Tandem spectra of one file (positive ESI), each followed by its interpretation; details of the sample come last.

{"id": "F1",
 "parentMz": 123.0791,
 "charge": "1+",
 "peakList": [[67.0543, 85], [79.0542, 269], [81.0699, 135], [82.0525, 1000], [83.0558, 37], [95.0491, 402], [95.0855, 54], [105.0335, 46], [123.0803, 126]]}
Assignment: Ion formula C8H11O+; adduct and structure open. RT 3 s.

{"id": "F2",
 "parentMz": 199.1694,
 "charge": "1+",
 "peakList": [[55.0545, 352, "C4H7+"], [57.0702, 430, "C4H9+"], [67.0542, 221, "C5H7+"], [69.0700, 974, "C5H9+"], [71.0491, 409, "C4H7O+"], [71.0856, 258, "C5H11+"], [74.0964, 581], [81.0699, 556, "C6H9+"], [83.0855, 746, "C6H11+"], [85.0648, 321, "C5H9O+"], [93.0699, 425, "C7H9+"], [95.0491, 741, "C6H7O+"], [95.0855, 419, "C7H11+"], [97.0648, 389, "C6H9O+"], [97.1012, 503, "C7H13+"], [99.0440, 322, "C5H7O2+"], [99.0804, 198, "C6H11O+"], [107.0855, 390, "C8H11+ (C4H12O2 lost)"], [109.1012, 256, "C8H13+ (C4H10O2 lost)"], [111.0439, 304], [111.0805, 329, "C7H11O+ (C5H12O lost)"], [111.1167, 244, "C8H15+ (C4H8O2 lost)"], [121.1012, 363, "C9H13+ (C3H10O2 lost)"], [135.0805, 371], [139.0390, 688], [139.0753, 388], [140.0470, 416], [153.0546, 179], [153.0909, 355], [156.0414, 372], [163.0752, 286], [163.1479, 306, "C12H19+ (2 H2O lost)"], [171.0653, 433], [181.0857, 1000], [181.1586, 220, "C12H21O+ (H2O lost)"], [199.1687, 345, "C12H23O2+ (precursor)"]]}
Assignment: C12H23O2+; most likely C12H22O2 as [M+H]+. No structure assigned. RT 5 s.
Chance of each structure for C12H22O2 [M+H]+: 14% 5-Dodecanolide, CCCCCCCC1CCCC(=O)O1; 4% 3Z-Decenyl acetate, CCCCCCC=CCCOC(C)=O; 82% something else

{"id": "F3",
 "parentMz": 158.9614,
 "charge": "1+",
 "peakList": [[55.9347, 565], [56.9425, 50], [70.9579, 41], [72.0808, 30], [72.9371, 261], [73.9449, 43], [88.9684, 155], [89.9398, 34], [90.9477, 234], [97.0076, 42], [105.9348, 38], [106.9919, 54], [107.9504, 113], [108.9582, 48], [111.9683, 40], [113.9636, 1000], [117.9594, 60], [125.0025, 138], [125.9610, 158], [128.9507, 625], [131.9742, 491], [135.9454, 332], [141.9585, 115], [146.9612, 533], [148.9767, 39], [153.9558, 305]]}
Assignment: Likely inorganic or metal-containing ion. RT 13 s.

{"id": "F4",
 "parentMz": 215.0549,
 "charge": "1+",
 "peakList": [[55.0546, 147, "C4H7+"], [57.0702, 187], [67.0543, 177, "C5H7+"], [69.0700, 182, "C5H9+"], [71.0492, 214, "C4H7O+"], [71.0855, 103], [73.0285, 256, "C3H5O2+"], [75.0442, 66, "C3H7O2+"], [81.0699, 261, "C6H9+"], [83.0855, 126, "C6H11+"], [85.0283, 109, "C4H5O2+"], [85.0650, 128, "C5H9O+"], [95.0491, 109, "C6H7O+"], [95.0854, 627], [97.0647, 108, "C6H9O+"], [99.0440, 386, "C5H7O2+"], [107.0856, 59], [109.0647, 127, "C7H9O+"], [109.1011, 220], [113.0595, 108, "C6H9O2+"], [119.0855, 65], [127.0389, 1000, "C6H7O3+ (C3H4O3 lost)"], [127.1118, 231], [131.0701, 178, "C6H11O3+ (C3O3 lost)"], [133.1009, 59], [137.0599, 106, "C8H9O2+ (CH2O4 lost)"], [144.0655, 163], [151.0755, 110], [155.0340, 422, "C7H7O4+ (C2H4O2 lost)"], [155.0699, 61], [155.1063, 61], [159.0650, 908, "C7H11O4+ (C2O2 lost)"], [172.0368, 258, "C7H8O5+•"], [183.0290, 68, "C8H7O5+ (CH4O lost)"], [187.0598, 183, "C8H11O5+ (CO lost)"], [215.0532, 342, "C9H11O6+ (precursor)"]]}
Assignment: C9H11O6+; most likely C9H10O6 as [M+H]+. No structure assigned. RT 10 s.

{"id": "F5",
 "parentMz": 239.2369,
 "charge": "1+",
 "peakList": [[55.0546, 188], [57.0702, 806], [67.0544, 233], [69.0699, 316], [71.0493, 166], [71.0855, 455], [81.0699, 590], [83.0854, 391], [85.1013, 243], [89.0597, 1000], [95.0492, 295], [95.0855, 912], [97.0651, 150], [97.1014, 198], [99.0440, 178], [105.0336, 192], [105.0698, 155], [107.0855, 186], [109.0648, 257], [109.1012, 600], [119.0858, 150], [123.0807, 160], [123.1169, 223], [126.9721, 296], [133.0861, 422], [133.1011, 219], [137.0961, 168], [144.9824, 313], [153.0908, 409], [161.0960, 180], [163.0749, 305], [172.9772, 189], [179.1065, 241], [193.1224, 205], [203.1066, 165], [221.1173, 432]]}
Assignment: Ion formula C16H31O+; adduct and structure open. RT 9 s.

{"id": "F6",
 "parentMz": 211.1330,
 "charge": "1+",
 "peakList": [[57.0338, 513, "C3H5O+"], [57.0702, 396, "C4H9+"], [67.0543, 290, "C5H7+"], [69.0700, 438, "C5H9+"], [71.0491, 321, "C4H7O+"], [71.0856, 250, "C5H11+"], [81.0698, 618, "C6H9+"], [83.0855, 251, "C6H11+"], [93.0700, 289, "C7H9+"], [95.0491, 317, "C6H7O+"], [95.0854, 983, "C7H11+"], [99.0440, 459, "C5H7O2+"], [105.0334, 451, "C7H5O+"], [107.0853, 236, "C8H11+"], [109.0648, 337, "C7H9O+"], [109.1012, 910, "C8H13+"], [113.9636, 1000], [119.0854, 335, "C9H11+ (C3H8O3 lost)"], [123.0441, 344, "C7H7O2+ (C5H12O lost)"], [123.0804, 257, "C8H11O+ (C4H8O2 lost)"], [131.9741, 798], [133.1010, 259, "C10H13+ (C2H6O3 lost)"], [135.1169, 442, "C10H15+ (C2H4O3 lost)"], [137.0596, 267, "C8H9O2+ (C4H10O lost)"], [140.0465, 272, "C7H8O3+•"], [149.0597, 709, "C9H9O2+ (C3H10O lost)"], [151.0390, 502], [151.0752, 296, "C9H11O2+ (C3H8O lost)"], [151.1117, 241, "C10H15O+ (C2H4O2 lost)"], [153.0909, 319, "C9H13O2+ (C3H6O lost)"], [165.0912, 369, "C10H13O2+ (C2H6O lost)"], [167.0702, 270, "C9H11O3+ (C3H8 lost)"], [175.1479, 320], [193.0865, 252], [193.1228, 397, "C12H17O2+ (H2O lost)"], [193.1584, 307]]}
Assignment: C12H19O3+; most likely C12H18O3 as [M+H]+. No structure assigned. RT 10 s.

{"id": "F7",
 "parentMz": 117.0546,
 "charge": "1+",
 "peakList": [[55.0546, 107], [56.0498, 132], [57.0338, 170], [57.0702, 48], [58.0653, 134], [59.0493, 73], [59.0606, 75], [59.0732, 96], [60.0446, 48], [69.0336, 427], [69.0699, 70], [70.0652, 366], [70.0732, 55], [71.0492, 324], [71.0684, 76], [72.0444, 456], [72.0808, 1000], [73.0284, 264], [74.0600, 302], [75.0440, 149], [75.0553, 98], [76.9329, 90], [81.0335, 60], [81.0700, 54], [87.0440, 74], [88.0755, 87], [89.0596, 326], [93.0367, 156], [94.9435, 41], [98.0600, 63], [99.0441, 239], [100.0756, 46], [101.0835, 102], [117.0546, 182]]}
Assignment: Neutral losses: H2O to 99.0441, CO to 89.0596, CH2O2 to 71.0492, C2H4O2 to 57.0338. Low-mass fragments fit 99.0441 C5H7O2+, 89.0596 C4H9O2+, 87.0440 C4H7O2+, 75.0553 C2H7N2O+, 75.0440 C3H7O2+, 73.0284 C3H5O2+, 72.0444 C3H6NO+, 71.0492 C4H7O+, 69.0699 C5H9+, 69.0336 C4H5O+, 59.0606 C2H7N2+, 59.0493 C3H7O+, 57.0338 C3H5O+, 56.0498 C3H6N+, 55.0546 C4H7+. Possible markers: 89.0596 (polyethylene glycol unit). Formula: undetermined. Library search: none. RT 7 s.

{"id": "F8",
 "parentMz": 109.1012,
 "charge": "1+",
 "peakList": [[53.0389, 116, "C4H5+ (C4H8 lost)"], [55.0546, 74, "C4H7+ (C4H6 lost)"], [65.0387, 39], [67.0543, 1000, "C5H7+ (C3H6 lost)"], [67.9350, 79], [68.0576, 44], [79.0542, 176, "C6H7+ (C2H6 lost)"], [80.0575, 62], [81.0335, 422], [81.0699, 536, "C6H9+ (C2H4 lost)"], [82.0651, 44], [87.0040, 193], [93.0447, 36], [94.0412, 32], [107.0854, 35], [109.1011, 974, "C8H13+ (precursor)"]]}
Assignment: Ion formula C8H13+; adduct and structure open. A better scan would help confirm this. RT 6 s.

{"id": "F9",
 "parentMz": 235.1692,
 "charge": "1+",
 "peakList": [[57.0701, 110, "C4H9+"], [67.0544, 13, "C5H7+"], [81.0700, 55, "C6H9+"], [91.0539, 14, "C7H7+"], [93.0697, 15, "C7H9+"], [95.0493, 20, "C6H7O+"], [95.0855, 65, "C7H11+"], [101.0597, 42, "C5H9O2+"], [105.0700, 14, "C8H9+"], [107.0856, 20, "C8H11+"], [109.0647, 41, "C7H9O+"], [109.1012, 58, "C8H13+"], [113.9637, 44], [119.0854, 22, "C9H11+"], [123.0440, 15, "C7H7O2+"], [131.0853, 35, "C10H11+"], [131.9747, 21], [133.1009, 22, "C10H13+"], [135.0807, 19, "C9H11O+"], [137.0597, 17, "C8H9O2+ (C7H14 lost)"], [147.0807, 15, "C10H11O+ (C5H12O lost)"], [147.1167, 37, "C11H15+ (C4H8O2 lost)"], [161.0593, 15], [161.0964, 19, "C11H13O+ (C4H10O lost)"], [161.1321, 15, "C12H17+ (C3H6O2 lost)"], [175.0753, 16], [175.1113, 16, "C12H15O+ (C3H8O lost)"], [179.1062, 154, "C11H15O2+ (C4H8 lost)"], [189.0907, 38], [189.1273, 18, "C13H17O+ (C2H6O lost)"], [193.1219, 14, "C12H17O2+ (C3H6 lost)"], [193.9308, 15], [217.0841, 16], [217.1219, 18], [217.1948, 52], [235.1691, 1000, "C15H23O2+ (precursor)"]]}
Assignment: C15H23O2+; most likely C15H22O2 as [M+H]+. No structure assigned. RT 7 s.
Chance of each structure for C15H22O2 [M+H]+: 30% 3,5-Ditert-butyl-4-hydroxybenzaldehyde, CC(C)(C)c1cc(C=O)cc(C(C)(C)C)c1O; 5% 3,5-Di-tert-butylsalicylaldehyde, CC(C)(C)c1cc(C=O)c(O)c(C(C)(C)C)c1; 65% something else

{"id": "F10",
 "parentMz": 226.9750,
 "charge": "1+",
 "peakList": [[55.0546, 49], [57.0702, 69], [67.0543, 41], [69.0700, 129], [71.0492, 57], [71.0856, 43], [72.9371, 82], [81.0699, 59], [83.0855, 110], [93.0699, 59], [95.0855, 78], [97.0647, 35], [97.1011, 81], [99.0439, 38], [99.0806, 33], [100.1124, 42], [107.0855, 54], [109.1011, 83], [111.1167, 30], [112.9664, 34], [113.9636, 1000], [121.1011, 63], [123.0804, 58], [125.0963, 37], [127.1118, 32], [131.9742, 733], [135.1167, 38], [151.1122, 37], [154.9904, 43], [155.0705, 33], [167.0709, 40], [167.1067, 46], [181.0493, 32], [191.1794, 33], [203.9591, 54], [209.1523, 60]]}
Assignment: Reads as iron adduct ion (FeC6H7N2O4+). RT 5 s.

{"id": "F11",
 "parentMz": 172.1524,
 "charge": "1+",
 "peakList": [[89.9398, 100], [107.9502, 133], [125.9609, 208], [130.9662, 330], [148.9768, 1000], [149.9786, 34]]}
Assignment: Ion formula probably C9H19N2O+. The selected precursor is its M+1 isotope peak. RT 13 s.

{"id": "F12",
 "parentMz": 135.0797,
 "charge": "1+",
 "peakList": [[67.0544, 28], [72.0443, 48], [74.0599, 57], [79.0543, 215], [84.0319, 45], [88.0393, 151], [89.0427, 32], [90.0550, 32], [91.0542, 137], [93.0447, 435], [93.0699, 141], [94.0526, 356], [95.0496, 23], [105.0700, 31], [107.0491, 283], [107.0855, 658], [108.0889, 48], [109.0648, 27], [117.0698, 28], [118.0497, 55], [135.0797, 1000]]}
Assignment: Neutral losses: CO to 107.0855, C2H4 to 107.0491, C2H2O to 93.0699. Low-mass fragments fit 107.0855 C8H11+, 107.0491 C7H7O+, 93.0699 C7H9+, 93.0447 C5H5N2+, 91.0542 C7H7+, 79.0543 C6H7+. Possible markers: 91.0542 (benzyl or tropylium). Formula: undetermined. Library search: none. RT 4 s.

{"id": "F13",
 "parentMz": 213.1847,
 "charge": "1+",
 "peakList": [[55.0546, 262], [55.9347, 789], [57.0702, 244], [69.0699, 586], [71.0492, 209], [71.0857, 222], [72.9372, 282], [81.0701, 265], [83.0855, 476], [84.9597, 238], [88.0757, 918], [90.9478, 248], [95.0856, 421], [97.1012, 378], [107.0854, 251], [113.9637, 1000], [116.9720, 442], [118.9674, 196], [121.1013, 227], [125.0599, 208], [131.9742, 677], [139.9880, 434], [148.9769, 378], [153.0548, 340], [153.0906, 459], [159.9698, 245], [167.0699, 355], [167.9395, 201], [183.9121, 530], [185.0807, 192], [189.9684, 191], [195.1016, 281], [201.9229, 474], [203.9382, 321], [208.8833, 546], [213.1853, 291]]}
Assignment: C13H25O2+; most likely C13H24O2 as [M+H]+. No structure assigned. Some main peaks are unassigned, so the spectrum may be mixed. RT 13 s.

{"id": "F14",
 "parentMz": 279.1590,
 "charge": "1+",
 "peakList": [[57.0702, 129, "C4H9+"], [71.0856, 92, "C5H11+"], [79.0542, 52, "C6H7+"], [81.0698, 30], [87.0441, 42, "C4H7O2+"], [109.1012, 31], [149.0233, 1000, "C8H5O3+"], [150.0267, 61], [167.0338, 111, "C8H7O4+"], [211.0744, 47], [225.0907, 43], [237.0909, 37], [279.1607, 34, "C16H23O4+ (precursor)"]]}
Assignment: Tentatively MEHP, CCCCC(CC)COC(=O)c1ccccc1C(=O)O (C16H22O4, [M+H]+). Class: Benzene and substituted derivatives. RT 7 s.
Chance of each structure for C16H22O4 [M+H]+: 64% MEHP, CCCCC(CC)COC(=O)c1ccccc1C(=O)O; 4% Octyl hydrogen phthalate, CCCCCCCCOC(=O)c1ccccc1C(=O)O; 32% something else

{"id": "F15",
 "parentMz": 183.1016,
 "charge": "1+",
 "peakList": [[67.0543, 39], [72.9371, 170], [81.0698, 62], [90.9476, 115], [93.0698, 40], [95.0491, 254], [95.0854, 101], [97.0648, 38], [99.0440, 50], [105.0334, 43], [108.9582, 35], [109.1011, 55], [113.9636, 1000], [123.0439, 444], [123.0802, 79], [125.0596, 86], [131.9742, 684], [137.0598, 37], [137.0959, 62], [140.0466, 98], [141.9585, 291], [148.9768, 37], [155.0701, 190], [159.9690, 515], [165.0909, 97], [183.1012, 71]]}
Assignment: C10H15O3+; most likely C10H14O3 as [M+H]+. No structure assigned. Some main peaks are unassigned, so the spectrum may be mixed. RT 11 s.

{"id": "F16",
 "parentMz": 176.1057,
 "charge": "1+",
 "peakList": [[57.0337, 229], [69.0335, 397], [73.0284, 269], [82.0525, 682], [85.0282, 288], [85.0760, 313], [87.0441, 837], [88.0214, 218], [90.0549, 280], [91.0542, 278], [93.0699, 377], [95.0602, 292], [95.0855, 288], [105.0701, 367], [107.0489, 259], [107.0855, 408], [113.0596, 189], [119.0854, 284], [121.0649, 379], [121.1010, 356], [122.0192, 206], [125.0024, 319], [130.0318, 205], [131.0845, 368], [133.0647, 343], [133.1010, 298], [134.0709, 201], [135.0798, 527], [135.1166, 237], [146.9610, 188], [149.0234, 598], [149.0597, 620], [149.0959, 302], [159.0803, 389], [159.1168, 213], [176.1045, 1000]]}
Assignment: Neutral losses: NH3 to 159.0803, HCN to 149.0959, HNCO to 133.1010, CH3NO to 131.0845. Low-mass fragments fit 149.0959 C10H13O+, 134.0709 C7H8N3+, 133.1010 C10H13+, 121.1010 C9H13+, 121.0649 C8H9O+, 119.0854 C9H11+, 107.0855 C8H11+, 107.0489 C7H7O+, 105.0701 C8H9+, 95.0855 C7H11+, 93.0699 C7H9+, 91.0542 C7H7+, 69.0335 C4H5O+, 57.0337 C3H5O+. Possible markers: 91.0542 (benzyl or tropylium). Formula: undetermined. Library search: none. RT 11 s.

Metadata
Source given for the study: built environment
Mass spectrometer: Q Exactive
Preparation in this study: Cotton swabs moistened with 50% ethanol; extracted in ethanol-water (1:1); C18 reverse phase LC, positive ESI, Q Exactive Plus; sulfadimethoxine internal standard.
Setting: research building
Extract: 50% ethanol
Material: wood surface swab
Method: C18 positive ESI Q Exactive Plus
Surface location: dining_area_table
Project: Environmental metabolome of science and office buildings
Tags: built environment
